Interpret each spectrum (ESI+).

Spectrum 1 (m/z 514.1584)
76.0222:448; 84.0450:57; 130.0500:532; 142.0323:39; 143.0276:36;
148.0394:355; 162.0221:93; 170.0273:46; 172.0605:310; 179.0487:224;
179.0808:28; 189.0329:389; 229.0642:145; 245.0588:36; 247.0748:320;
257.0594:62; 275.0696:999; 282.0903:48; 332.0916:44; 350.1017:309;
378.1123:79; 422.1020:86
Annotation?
By mass alone: 130.0500 C5H8NO3+, 84.0450 C4H6NO+. No formula scored well. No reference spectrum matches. Observed at 3.7 min.

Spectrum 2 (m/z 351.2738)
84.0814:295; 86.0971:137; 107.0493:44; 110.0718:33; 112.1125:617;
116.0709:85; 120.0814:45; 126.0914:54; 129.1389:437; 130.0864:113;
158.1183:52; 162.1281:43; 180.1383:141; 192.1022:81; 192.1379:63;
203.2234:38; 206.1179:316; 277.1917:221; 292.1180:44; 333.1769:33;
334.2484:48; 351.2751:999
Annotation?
Ion C19H35N4O2+, likely [M+H]+ of C19H34N4O2; structure open. Estimated probability 0.73. Observed at 3.9 min.
Possible structures for C19H34N4O2 [M+H]+ (probability): NCCCNCCCCNCCCNC(=O)CCc1ccc(O)cc1, p=0.45; NCCCNCCCCNCCCNC(=O)CCc1ccccc1O, p=0.06; NCCCNCCCCNCCCNC(=O)CCc1cccc(O)c1, p=0.05; not listed, p=0.44
Assigned peaks: 84.0814: C5H10N+; 86.0971: C5H12N+; 107.0493: C7H7O+; 110.0718: C5H8N3+; 112.1125: C7H14N+; 116.0709: C5H10NO2+; 120.0814: C8H10N+; 126.0914: C7H12NO+; 129.1389: C7H17N2+; 130.0864: C6H12NO2+; 158.1183: C8H16NO2+; 162.1281: C11H16N+; 180.1383: C11H18NO+; 192.1022: C11H14NO2+; 192.1379: C12H18NO+; 203.2234: C10H27N4+; 206.1179: C12H16NO2+; 277.1917: C16H25N2O2+; 334.2484: C19H32N3O2+; 351.2751: precursor

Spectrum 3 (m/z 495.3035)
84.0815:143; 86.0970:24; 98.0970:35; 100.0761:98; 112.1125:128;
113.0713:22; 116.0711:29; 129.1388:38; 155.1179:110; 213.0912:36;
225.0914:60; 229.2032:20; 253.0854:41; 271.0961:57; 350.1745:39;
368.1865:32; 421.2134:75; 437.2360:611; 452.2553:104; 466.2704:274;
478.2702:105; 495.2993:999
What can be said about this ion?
By mass alone: 129.1388 C7H17N2+, 112.1125 C7H14N+, 100.0761 C5H10NO+, 98.0970 C6H12N+, 84.0815 C5H10N+. Possible markers: 84.0815 (lysine or pipecolate immonium). No formula scored well. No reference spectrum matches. Observed at 3.8 min.

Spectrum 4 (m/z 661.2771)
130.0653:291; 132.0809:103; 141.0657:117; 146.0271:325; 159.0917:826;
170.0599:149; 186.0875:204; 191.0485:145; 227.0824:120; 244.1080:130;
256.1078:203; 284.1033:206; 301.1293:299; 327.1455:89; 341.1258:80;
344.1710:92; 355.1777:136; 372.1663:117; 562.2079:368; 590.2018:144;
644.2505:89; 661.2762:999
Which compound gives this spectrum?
Mass differences fit NH3 to 644.2505. By mass alone: 159.0917 C10H11N2+, 141.0657 C6H9N2O2+, 132.0809 C9H10N+, 130.0653 C9H8N+. Possible markers: 159.0917 (tryptophan immonium), 130.0653 (indole methylene). No formula scored well. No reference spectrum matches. Observed at 3.9 min.

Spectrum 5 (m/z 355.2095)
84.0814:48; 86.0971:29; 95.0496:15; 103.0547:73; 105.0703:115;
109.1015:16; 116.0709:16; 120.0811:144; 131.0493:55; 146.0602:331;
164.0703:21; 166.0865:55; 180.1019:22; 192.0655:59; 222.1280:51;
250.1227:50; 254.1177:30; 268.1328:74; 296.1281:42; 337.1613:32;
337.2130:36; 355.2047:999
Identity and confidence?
By mass alone: 120.0811 C8H10N+, 105.0703 C8H9+, 103.0547 C8H7+, 86.0971 C5H12N+, 84.0814 C5H10N+. Possible markers: 120.0811 (phenylalanine immonium). No formula scored well. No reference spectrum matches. Observed at 4.3 min.

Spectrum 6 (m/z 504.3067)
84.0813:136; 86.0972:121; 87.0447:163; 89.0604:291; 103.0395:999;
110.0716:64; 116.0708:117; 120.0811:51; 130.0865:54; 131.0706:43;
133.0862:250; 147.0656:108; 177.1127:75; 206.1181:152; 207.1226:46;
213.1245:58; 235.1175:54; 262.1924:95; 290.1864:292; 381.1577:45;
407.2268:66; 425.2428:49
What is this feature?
By mass alone: 147.0656 C6H11O4+, 133.0862 C6H13O3+, 130.0865 C6H12NO2+, 120.0811 C8H10N+, 116.0708 C5H10NO2+, 110.0716 C5H8N3+, 103.0395 C4H7O3+, 89.0604 C4H9O2+, 87.0447 C4H7O2+, 86.0972 C5H12N+, 84.0813 C5H10N+. Possible markers: 133.0862 (polyethylene glycol unit), 89.0604 (polyethylene glycol unit). Tentative formulas, best first: C27H42N3O6+ 0.39; C23H48NNaO7P+ 0.09. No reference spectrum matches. Observed at 4.1 min.

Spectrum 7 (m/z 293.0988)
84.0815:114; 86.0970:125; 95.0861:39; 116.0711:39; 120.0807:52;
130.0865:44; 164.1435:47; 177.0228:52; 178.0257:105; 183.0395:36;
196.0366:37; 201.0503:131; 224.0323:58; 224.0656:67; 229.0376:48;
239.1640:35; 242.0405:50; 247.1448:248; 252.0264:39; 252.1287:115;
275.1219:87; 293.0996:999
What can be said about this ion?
By mass alone: 130.0865 C6H12NO2+, 116.0711 C5H10NO2+, 95.0861 C7H11+, 86.0970 C5H12N+, 84.0815 C5H10N+. Possible markers: 86.0970 (leucine or isoleucine immonium), 84.0815 (lysine or pipecolate immonium). No formula scored well. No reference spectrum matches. Observed at 3.5 min.

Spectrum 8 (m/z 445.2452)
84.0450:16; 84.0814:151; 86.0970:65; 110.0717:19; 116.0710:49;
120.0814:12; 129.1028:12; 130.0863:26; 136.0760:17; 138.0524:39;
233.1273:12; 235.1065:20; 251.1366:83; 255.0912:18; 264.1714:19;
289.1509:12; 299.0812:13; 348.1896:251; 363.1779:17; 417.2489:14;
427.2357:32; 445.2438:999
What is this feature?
Tentative composition C23H33N4O5+. Estimated probability 0.55. Observed at 3.8 min.
Assigned peaks: 84.0450: C4H6NO+; 84.0814: C5H10N+; 86.0970: C5H12N+; 110.0717: C5H8N3+; 116.0710: C5H10NO2+; 120.0814: C8H10N+; 129.1028: C6H13N2O+; 130.0863: C6H12NO2+; 136.0760: C8H10NO+; 251.1366: C8H19N4O5+; 264.1714: C14H22N3O2+; 289.1509: C11H21N4O5+; 417.2489: C22H33N4O4+; 427.2357: C23H31N4O4+; 445.2438: precursor

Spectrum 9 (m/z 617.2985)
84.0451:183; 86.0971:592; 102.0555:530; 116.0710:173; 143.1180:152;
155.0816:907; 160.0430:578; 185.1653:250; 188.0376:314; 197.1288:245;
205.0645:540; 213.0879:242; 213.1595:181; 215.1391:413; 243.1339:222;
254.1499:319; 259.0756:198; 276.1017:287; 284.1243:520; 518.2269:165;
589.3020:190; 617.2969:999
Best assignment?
By mass alone: 143.1180 C7H15N2O+, 116.0710 C5H10NO2+, 102.0555 C4H8NO2+, 86.0971 C5H12N+, 84.0451 C4H6NO+. Possible markers: 86.0971 (leucine or isoleucine immonium), 84.0451 (glutamate or glutamine fragment). No formula scored well. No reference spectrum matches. Observed at 4.2 min.

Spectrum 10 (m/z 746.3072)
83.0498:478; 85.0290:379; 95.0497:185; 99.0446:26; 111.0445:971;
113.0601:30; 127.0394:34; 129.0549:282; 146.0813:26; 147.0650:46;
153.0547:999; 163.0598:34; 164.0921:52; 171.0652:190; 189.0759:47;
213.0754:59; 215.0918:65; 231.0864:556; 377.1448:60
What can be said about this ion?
Tentative composition C30H52NO20+. Estimated probability 0.55. Observed at 3.8 min.
Possible structures for C30H48O20 [M+NH4]+ (probability): CC(=O)OC1C(C)OC(OC2C(OC(C)=O)C(C)OC(OC3C(O)C(C)OC(O)C3O)C2OC(C)=O)C(O)C1OC1OC(C)C(O)C(O)C1O, p=0.11; CC(=O)OC1C(C)OC(OC2C(C)OC(O)C(O)C2O)C(O)C1OC1OC(C)C(OC(C)=O)C(OC2OC(C)C(O)C(O)C2O)C1OC(C)=O, p=0.08; not listed, p=0.81
Assigned peaks: 83.0498: C5H7O+; 85.0290: C4H5O2+; 95.0497: C6H7O+; 111.0445: C6H7O2+; 129.0549: C6H9O3+; 147.0650: C6H11O4+; 153.0547: C8H9O3+; 164.0921: C6H14NO4+; 171.0652: C8H11O4+; 189.0759: C8H13O5+; 213.0754: C10H13O5+; 215.0918: C10H15O5+; 231.0864: C10H15O6+; 377.1448: C16H25O10+

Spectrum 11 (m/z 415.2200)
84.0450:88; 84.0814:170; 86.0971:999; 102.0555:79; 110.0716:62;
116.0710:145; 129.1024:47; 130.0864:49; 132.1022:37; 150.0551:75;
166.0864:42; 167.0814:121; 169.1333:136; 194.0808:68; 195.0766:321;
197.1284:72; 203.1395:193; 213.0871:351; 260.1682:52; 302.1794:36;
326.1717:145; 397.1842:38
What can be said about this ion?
By mass alone: 116.0710 C5H10NO2+, 110.0716 C5H8N3+, 102.0555 C4H8NO2+, 86.0971 C5H12N+, 84.0814 C5H10N+, 84.0450 C4H6NO+. Possible markers: 86.0971 (leucine or isoleucine immonium), 84.0814 (lysine or pipecolate immonium). No formula scored well. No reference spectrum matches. Observed at 3.3 min.

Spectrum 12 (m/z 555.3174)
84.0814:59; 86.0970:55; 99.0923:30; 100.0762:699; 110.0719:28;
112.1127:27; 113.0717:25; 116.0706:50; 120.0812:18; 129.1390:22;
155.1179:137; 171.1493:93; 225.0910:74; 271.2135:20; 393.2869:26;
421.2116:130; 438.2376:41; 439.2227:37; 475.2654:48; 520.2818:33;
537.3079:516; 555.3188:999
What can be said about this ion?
Ion C30H43N4O6+, likely [M+H]+ of C30H42N4O6; structure open. A better scan would help confirm this. Estimated probability 0.82. Observed at 3.4 min.
Assigned peaks: 84.0814: C5H10N+; 86.0970: C5H12N+; 99.0923: C5H11N2+; 100.0762: C5H10NO+; 110.0719: C5H8N3+; 116.0706: C5H10NO2+; 155.1179: C8H15N2O+; 171.1493: C9H19N2O+; 225.0910: C15H13O2+; 421.2116: C25H29N2O4+; 438.2376: C25H32N3O4+; 439.2227: C25H31N2O5+; 520.2818: C30H38N3O5+; 537.3079: C30H41N4O5+; 555.3188: precursor

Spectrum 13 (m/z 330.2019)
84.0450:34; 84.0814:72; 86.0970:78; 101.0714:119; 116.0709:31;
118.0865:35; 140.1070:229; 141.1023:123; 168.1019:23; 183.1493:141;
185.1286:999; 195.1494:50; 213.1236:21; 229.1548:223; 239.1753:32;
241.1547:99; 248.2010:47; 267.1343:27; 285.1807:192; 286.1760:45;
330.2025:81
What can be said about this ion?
Tentative composition C15H28N3O5+. Estimated probability 0.69. Observed at 3.9 min.
Assigned peaks: 84.0814: C5H10N+; 86.0970: C5H12N+; 101.0714: C4H9N2O+; 140.1070: C8H14NO+; 141.1023: C7H13N2O+; 183.1493: C10H19N2O+; 185.1286: C9H17N2O2+; 195.1494: C11H19N2O+; 229.1548: C11H21N2O3+; 241.1547: C12H21N2O3+; 285.1807: C14H25N2O4+; 286.1760: C13H24N3O4+; 330.2025: precursor

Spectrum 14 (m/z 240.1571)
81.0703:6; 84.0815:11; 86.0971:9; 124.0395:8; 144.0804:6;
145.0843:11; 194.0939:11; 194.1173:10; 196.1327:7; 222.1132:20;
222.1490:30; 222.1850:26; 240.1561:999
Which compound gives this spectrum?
Ion formula C11H23NNaO3+; adduct and structure open. Another ion of the same compound would help confirm this. Observed at 3.6 min.

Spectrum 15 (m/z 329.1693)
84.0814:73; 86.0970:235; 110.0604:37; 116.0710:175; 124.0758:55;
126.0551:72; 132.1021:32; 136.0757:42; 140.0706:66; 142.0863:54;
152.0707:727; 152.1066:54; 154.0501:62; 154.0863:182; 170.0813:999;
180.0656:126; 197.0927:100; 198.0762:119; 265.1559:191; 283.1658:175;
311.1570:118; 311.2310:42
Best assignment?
Ion C15H25N2O6+, likely [M+H]+ of C15H24N2O6; structure open. Estimated probability 0.87. Observed at 4.0 min.
Assigned peaks: 84.0814: C5H10N+; 86.0970: C5H12N+; 116.0710: C5H10NO2+; 124.0758: C7H10NO+; 126.0551: C6H8NO2+; 136.0757: C8H10NO+; 140.0706: C7H10NO2+; 142.0863: C7H12NO2+; 152.0707: C8H10NO2+; 152.1066: C9H14NO+; 154.0501: C7H8NO3+; 154.0863: C8H12NO2+; 170.0813: C8H12NO3+; 180.0656: C9H10NO3+; 197.0927: C9H13N2O3+; 198.0762: C9H12NO4+; 265.1559: C14H21N2O3+; 283.1658: C14H23N2O4+

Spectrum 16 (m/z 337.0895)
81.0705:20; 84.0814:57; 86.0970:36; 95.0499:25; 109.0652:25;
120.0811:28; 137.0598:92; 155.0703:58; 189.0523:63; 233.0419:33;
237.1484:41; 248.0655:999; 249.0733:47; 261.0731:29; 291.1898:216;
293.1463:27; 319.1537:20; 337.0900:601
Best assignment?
Ion C14H18NaO8+, likely [M+Na]+ of C14H18O8; structure open. Estimated probability 0.89. Observed at 4.0 min.
Assigned peaks: 137.0598: C8H9O2+; 155.0703: C8H11O3+; 189.0523: C9H10NaO3+; 248.0655: C11H13NaO5+•; 249.0733: C11H14NaO5+; 337.0900: precursor

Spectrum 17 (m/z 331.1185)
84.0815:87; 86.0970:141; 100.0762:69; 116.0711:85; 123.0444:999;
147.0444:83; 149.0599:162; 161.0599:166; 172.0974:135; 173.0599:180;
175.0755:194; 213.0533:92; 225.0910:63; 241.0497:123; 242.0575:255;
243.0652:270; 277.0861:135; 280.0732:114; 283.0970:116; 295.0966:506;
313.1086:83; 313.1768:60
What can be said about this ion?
Mass differences fit 3 H2O to 277.0861. By mass alone: 172.0974 C8H14NO3+, 123.0444 C7H7O2+, 116.0711 C5H10NO2+, 100.0762 C5H10NO+, 86.0970 C5H12N+, 84.0815 C5H10N+. Tentative formulas, best first: C10H25N2O6P2+ 0.24. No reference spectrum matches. Observed at 3.9 min.

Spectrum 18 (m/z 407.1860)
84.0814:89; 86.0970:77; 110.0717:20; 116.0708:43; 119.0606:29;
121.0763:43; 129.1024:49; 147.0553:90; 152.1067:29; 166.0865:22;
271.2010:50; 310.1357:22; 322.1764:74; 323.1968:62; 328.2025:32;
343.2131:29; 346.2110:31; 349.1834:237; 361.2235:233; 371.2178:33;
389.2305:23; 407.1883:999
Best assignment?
By mass alone: 129.1024 C6H13N2O+, 121.0763 C7H9N2+, 119.0606 C7H7N2+, 116.0708 C5H10NO2+, 86.0970 C5H12N+, 84.0814 C5H10N+. Possible markers: 86.0970 (leucine or isoleucine immonium), 84.0814 (lysine or pipecolate immonium). No formula scored well. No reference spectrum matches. Observed at 3.4 min.

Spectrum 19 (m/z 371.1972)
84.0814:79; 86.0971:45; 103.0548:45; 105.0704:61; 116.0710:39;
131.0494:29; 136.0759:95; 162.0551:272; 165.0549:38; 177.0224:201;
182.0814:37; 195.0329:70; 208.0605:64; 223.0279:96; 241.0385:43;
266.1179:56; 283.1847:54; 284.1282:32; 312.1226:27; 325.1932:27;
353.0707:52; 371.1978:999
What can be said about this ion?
Tentative composition C21H27N2O4+. Estimated probability 0.55. Observed at 3.5 min.
Assigned peaks: 84.0814: C5H10N+; 86.0971: C5H12N+; 103.0548: C8H7+; 105.0704: C8H9+; 116.0710: C5H10NO2+; 131.0494: C9H7O+; 136.0759: C8H10NO+; 162.0551: C9H8NO2+; 165.0549: C9H9O3+; 182.0814: C9H12NO3+; 208.0605: C10H10NO4+; 241.0385: C13H7NO4+•; 266.1179: C17H16NO2+; 284.1282: C17H18NO3+; 312.1226: C18H18NO4+; 371.1978: precursor

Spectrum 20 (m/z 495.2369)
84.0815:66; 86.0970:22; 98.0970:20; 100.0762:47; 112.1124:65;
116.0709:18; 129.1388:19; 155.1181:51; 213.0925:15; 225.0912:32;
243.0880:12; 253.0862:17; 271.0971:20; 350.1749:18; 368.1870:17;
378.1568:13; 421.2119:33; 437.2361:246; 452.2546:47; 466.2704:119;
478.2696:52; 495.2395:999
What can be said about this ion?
By mass alone: 155.1181 C8H15N2O+, 129.1388 C7H17N2+, 116.0709 C5H10NO2+, 112.1124 C7H14N+, 100.0762 C5H10NO+, 98.0970 C6H12N+, 86.0970 C5H12N+, 84.0815 C5H10N+. Possible markers: 84.0815 (lysine or pipecolate immonium). No formula scored well. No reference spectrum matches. Observed at 3.8 min.

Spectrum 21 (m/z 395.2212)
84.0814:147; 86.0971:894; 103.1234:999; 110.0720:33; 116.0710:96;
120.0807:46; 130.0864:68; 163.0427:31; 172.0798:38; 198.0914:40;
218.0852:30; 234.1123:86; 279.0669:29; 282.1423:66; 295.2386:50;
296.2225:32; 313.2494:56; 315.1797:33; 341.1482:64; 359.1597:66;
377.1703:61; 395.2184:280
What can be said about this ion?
By mass alone: 130.0864 C6H12NO2+, 116.0710 C5H10NO2+, 103.1234 C5H15N2+, 86.0971 C5H12N+, 84.0814 C5H10N+. Possible markers: 86.0971 (leucine or isoleucine immonium). Tentative formulas, best first: C17H35N2O6S+ 0.30. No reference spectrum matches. Observed at 3.5 min.

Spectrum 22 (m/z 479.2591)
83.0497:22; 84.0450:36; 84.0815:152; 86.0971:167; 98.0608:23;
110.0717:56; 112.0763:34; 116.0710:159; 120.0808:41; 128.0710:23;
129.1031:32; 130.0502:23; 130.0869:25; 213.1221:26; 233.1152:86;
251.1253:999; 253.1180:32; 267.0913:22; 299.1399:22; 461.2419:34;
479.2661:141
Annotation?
By mass alone: 116.0710 C5H10NO2+, 110.0717 C5H8N3+, 86.0971 C5H12N+, 84.0815 C5H10N+. Possible markers: 86.0971 (leucine or isoleucine immonium), 84.0815 (lysine or pipecolate immonium). No formula scored well. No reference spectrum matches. Observed at 3.5 min.

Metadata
Organism or sample type: Mus musculus
Instrument: Q Exactive
Study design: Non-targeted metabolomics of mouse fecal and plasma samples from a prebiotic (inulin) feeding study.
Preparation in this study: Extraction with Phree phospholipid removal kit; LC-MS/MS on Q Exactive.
Extract: Phree phospholipid removal kit
Material: feces
Treatment: inulin prebiotic
Data set: Plasma and Fecal Samples
